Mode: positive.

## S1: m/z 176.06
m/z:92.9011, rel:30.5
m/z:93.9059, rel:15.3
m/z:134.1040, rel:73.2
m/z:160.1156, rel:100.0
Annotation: Reads as inorganic or metal-containing ion. A better scan would help confirm this. It comes off at 17.8 min.

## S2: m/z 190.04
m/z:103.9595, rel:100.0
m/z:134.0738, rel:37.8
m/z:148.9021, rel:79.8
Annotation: Reads as inorganic or metal-containing ion. A better scan would help confirm this. It comes off at 17.8 min.

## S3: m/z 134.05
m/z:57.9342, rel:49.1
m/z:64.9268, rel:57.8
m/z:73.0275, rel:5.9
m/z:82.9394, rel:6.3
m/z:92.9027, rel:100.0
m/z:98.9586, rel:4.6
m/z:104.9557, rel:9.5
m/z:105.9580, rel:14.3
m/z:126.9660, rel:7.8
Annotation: Reads as inorganic or metal-containing ion. It comes off at 17.8 min.

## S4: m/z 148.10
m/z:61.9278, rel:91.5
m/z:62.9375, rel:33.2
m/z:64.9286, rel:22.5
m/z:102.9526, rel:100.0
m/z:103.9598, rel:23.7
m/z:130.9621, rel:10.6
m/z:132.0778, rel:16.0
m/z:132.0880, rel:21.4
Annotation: Reads as inorganic or metal-containing ion. It comes off at 17.8 min.

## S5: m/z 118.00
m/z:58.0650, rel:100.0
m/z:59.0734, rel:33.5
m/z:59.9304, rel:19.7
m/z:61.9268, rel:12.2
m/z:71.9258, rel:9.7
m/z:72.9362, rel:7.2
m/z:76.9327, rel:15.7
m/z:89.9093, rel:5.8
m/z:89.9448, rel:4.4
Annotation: Reads as inorganic or metal-containing ion. A better scan would help confirm this. It comes off at 17.8 min.

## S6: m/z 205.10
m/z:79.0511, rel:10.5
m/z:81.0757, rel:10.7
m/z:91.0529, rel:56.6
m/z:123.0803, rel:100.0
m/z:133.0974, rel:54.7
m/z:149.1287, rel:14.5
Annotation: Small ions: 133.0974 C5H13N2O2+. It comes off at 17.8 min.

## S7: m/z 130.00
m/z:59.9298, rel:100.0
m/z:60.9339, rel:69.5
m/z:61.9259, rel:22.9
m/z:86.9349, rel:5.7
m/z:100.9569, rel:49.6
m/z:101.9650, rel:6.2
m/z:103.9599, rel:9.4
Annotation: Reads as inorganic or metal-containing ion. It comes off at 17.8 min.

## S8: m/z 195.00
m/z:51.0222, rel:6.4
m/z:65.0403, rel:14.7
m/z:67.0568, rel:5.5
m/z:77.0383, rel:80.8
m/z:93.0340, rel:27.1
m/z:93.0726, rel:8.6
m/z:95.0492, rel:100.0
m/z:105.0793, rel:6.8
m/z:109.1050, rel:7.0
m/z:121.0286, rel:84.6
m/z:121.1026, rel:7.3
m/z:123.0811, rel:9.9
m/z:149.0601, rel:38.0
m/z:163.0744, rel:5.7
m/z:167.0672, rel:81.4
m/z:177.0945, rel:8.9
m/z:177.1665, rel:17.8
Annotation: No annotation. It comes off at 17.8 min.

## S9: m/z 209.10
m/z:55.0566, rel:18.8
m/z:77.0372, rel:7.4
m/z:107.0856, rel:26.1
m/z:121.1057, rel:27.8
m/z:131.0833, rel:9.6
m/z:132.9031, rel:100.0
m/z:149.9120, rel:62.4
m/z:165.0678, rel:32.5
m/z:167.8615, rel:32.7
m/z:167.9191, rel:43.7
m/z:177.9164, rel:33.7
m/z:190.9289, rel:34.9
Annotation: Reads as inorganic or metal-containing ion. It comes off at 17.8 min.

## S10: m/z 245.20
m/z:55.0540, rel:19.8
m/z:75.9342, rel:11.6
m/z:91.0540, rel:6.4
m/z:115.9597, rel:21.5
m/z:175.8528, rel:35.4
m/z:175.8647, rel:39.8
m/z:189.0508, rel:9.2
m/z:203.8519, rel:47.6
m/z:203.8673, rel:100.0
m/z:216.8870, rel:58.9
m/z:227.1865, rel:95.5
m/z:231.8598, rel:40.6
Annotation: Reads as inorganic or metal-containing ion. It comes off at 17.8 min.

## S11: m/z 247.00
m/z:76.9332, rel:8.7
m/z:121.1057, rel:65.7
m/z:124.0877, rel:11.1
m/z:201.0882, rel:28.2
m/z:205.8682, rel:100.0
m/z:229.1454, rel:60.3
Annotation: Reads as inorganic or metal-containing ion. A better scan would help confirm this. It comes off at 17.8 min.

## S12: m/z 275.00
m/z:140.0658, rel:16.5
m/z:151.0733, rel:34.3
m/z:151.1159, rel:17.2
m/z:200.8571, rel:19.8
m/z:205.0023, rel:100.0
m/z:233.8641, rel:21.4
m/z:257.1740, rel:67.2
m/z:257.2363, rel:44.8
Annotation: Reads as inorganic or metal-containing ion. A better scan would help confirm this. It comes off at 17.8 min.

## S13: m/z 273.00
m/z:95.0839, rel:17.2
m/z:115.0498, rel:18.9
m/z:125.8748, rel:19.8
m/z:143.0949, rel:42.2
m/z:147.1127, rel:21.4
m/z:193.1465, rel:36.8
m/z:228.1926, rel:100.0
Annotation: Reads as inorganic or metal-containing ion. A better scan would help confirm this. It comes off at 17.8 min.

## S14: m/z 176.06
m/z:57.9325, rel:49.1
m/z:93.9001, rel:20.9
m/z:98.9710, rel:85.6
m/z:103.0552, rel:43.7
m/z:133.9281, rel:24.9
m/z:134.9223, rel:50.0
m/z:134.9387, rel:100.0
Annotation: Reads as inorganic or metal-containing ion. A better scan would help confirm this. It comes off at 17.8 min.

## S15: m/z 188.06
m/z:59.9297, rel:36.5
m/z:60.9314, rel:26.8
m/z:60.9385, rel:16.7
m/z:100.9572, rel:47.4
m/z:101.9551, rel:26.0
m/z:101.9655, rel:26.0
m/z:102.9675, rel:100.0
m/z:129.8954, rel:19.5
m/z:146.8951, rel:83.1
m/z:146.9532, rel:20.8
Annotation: Reads as inorganic or metal-containing ion. It comes off at 17.8 min.

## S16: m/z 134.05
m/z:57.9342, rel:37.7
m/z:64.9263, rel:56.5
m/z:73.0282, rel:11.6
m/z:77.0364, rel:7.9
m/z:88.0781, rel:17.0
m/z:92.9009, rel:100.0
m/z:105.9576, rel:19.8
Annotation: Reads as inorganic or metal-containing ion. It comes off at 17.8 min.

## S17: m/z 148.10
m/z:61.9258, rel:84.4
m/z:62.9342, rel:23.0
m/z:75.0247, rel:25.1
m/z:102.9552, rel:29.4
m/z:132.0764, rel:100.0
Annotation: Reads as inorganic or metal-containing ion. A better scan would help confirm this. It comes off at 17.8 min.

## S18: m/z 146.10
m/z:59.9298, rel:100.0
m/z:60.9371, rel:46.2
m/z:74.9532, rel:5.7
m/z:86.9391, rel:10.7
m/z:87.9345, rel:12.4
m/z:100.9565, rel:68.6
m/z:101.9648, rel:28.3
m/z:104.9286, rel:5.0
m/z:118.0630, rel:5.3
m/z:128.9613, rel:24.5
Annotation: Reads as inorganic or metal-containing ion. It comes off at 17.8 min.

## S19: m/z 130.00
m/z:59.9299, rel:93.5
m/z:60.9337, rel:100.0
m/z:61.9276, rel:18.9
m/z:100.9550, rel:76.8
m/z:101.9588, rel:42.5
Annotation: Reads as inorganic or metal-containing ion. It comes off at 17.9 min.

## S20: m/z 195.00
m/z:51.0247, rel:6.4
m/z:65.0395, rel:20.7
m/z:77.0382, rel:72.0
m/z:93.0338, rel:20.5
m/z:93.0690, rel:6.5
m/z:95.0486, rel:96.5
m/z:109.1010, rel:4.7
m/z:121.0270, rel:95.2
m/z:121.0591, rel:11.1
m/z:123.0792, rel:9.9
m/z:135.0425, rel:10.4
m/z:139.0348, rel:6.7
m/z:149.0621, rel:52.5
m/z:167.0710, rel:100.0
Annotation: Unknown. It comes off at 17.9 min.

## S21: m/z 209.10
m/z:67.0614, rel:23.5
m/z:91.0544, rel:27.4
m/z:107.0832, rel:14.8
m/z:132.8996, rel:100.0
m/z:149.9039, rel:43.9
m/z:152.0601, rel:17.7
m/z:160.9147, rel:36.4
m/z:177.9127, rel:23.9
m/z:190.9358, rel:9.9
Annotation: Reads as inorganic or metal-containing ion. It comes off at 17.9 min.

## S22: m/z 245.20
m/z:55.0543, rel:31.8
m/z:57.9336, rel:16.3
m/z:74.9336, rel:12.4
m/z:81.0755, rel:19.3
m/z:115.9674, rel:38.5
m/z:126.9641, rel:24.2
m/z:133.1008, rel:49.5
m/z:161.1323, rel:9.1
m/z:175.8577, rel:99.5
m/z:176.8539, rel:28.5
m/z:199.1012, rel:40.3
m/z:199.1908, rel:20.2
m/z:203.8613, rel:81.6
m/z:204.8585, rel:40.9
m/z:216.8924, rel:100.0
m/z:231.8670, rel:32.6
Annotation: Reads as inorganic or metal-containing ion. A better scan would help confirm this. It comes off at 17.9 min.

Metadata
Source: Mus musculus
MS platform: ABI Sciex 5600 TripleTOF
Treatment: none (chow diet)
Material: serum
Genotype: wild type
Sample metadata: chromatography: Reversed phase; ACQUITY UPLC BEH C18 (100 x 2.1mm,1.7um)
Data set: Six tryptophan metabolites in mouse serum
